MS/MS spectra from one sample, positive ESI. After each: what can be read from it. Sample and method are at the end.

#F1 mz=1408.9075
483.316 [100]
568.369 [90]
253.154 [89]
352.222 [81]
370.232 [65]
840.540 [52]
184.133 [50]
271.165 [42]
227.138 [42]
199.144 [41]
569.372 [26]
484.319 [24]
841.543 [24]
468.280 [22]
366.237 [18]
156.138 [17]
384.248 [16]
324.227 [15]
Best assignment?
By mass alone: 156.138 C9H18NO+. Eluted at 528 s.

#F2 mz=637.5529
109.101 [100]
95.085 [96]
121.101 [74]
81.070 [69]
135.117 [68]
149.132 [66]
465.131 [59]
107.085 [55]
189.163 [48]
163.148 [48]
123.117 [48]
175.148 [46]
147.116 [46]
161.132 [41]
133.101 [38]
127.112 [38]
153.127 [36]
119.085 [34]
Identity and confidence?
Ranked ion formulas (unconfirmed): C43H73O3+ (score 0.89, explains 95%). If right, neutral C43H72O3, [M+H]+. If C43H73O3+: fragment formulas: 189.163 C14H21+, 175.148 C13H19+, 163.148 C12H19+, 161.132 C12H17+, 153.127 C10H17O+, 149.132 C11H17+, 147.116 C11H15+, 135.117 C10H15+, 133.101 C10H13+, 127.112 C8H15O+, 123.117 C9H15+, 121.101 C9H13+, 119.085 C9H11+, 109.101 C8H13+, 107.085 C8H11+, 95.085 C7H11+, 81.070 C6H9+. Eluted at 544 s.

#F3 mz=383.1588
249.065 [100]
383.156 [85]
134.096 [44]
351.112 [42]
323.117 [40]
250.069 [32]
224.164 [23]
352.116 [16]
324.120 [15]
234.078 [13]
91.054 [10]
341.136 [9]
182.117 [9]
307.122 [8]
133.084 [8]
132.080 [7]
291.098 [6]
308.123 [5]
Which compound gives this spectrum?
By mass alone: 134.096 C9H12N+, 132.080 C9H10N+, 91.054 C7H7+. Eluted at 696 s.

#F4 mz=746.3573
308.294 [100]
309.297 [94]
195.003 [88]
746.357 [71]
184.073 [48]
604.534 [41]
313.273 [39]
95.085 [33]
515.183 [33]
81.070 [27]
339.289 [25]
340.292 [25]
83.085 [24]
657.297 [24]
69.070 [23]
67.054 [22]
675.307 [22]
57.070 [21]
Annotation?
By mass alone: 95.085 C7H11+, 83.085 C6H11+, 81.070 C6H9+, 69.070 C5H9+, 67.054 C5H7+, 57.070 C4H9+. Eluted at 720 s.

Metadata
Acquired on: Q Exactive
Preparation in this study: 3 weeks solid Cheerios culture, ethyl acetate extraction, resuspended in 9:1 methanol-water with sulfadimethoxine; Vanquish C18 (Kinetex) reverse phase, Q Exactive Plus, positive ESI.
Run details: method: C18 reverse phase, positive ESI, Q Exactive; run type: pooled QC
Title: Chemical and Genetic Fungal Diversity
Keywords: LCMS, ALTERNARIA
Accession: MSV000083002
